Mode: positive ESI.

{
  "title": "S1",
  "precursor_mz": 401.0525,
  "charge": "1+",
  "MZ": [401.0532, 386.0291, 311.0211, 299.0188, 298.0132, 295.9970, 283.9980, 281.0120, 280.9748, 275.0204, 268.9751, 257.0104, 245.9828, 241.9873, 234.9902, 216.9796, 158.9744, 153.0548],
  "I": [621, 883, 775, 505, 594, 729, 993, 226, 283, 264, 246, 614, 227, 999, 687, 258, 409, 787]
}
Reads as metal adduct ion. Retention 115 s.

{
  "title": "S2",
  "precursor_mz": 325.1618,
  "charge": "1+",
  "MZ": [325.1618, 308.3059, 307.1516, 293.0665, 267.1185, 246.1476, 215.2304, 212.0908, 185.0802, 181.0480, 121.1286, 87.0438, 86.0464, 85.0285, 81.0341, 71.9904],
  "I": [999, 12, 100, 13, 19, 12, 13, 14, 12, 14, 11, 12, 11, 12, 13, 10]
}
Best ion formula, uncertain: C15H26NaO6+. Retention 119 s.
Peak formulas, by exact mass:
325.1618 C15H26NaO6+ precursor
307.1516 C15H24NaO5+
185.0802 C9H13O4+
181.0480 C7H10NaO4+
87.0438 C4H7O2+
85.0285 C4H5O2+
81.0341 C5H5O+

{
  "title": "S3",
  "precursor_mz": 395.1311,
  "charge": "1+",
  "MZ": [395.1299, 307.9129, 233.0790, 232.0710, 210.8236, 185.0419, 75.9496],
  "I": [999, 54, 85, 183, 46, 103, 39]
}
Tentatively Syringin, COc1cc(C=CCO)cc(OC)c1OC1OC(CO)C(O)C(O)C1O or a related isomer (C17H24O9, [M+Na]+). Retention 119 s.
Peak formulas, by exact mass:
395.1299 C17H24NaO9+ precursor
233.0790 C11H14NaO4+
232.0710 C11H13NaO4+•
185.0419 C6H10NaO5+
Possible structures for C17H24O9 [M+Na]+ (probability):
Syringin, COc1cc(C=CCO)cc(OC)c1OC1OC(CO)C(O)C(O)C1O (53%)
COc1cc(C=CCO)cc(CO)c1OC1OC(CO)C(O)C(O)C1O (3%)
none of these (44%)

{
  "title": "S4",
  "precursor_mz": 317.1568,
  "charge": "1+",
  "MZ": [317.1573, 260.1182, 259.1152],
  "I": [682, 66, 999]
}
Best ion formula, uncertain: C13H26NaO7+. Retention 117 s.
Peak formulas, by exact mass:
317.1573 C13H26NaO7+ precursor
259.1152 C10H20NaO6+

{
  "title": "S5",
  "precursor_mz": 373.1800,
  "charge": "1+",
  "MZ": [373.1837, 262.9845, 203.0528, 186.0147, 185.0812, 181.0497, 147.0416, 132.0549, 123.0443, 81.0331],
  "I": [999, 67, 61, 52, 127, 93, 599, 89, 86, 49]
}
Fragments with one fitting formula: 132.0549 C7H6N3+, 123.0443 C7H7O2+. Retention 116 s.

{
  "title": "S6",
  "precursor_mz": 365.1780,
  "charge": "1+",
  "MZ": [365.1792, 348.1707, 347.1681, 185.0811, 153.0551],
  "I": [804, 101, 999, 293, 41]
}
Candidate ion formulas, none certain: C14H30NaO9+ (63% of fragment height); C20H29O4S+ (63% of fragment height). The first would be C14H30O9 as [M+Na]+. If C14H30NaO9+: peaks explained: 347.1681 C14H28NaO8+, 185.0811 C9H13O4+, 153.0551 C8H9O3+. Mass differences fit H2O to 347.1681. Retention 120 s.

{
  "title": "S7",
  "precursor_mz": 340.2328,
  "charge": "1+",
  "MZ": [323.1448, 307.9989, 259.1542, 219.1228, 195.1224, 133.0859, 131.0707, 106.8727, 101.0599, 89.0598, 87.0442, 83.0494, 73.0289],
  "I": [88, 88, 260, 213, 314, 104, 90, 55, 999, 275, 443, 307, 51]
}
Best ion formula, uncertain: C15H34NO7+. Retention 120 s.
Peak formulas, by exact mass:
259.1542 C13H23O5+
195.1224 C8H19O5+
133.0859 C6H13O3+
131.0707 C6H11O3+
101.0599 C5H9O2+
89.0598 C4H9O2+
87.0442 C4H7O2+
83.0494 C5H7O+
73.0289 C3H5O2+

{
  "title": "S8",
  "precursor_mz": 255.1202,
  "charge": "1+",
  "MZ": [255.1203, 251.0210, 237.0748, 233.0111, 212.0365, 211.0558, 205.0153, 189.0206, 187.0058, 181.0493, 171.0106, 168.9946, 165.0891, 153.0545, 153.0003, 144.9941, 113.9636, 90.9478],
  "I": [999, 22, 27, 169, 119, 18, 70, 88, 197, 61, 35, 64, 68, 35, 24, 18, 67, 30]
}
Unknown. Retention 118 s.

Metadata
MS platform: Q Exactive
Method: C18 RP-UHPLC Q Exactive positive
Run type: blank
Project: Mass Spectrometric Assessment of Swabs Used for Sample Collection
Keywords: Swab, metabolomics, GNPS, feces
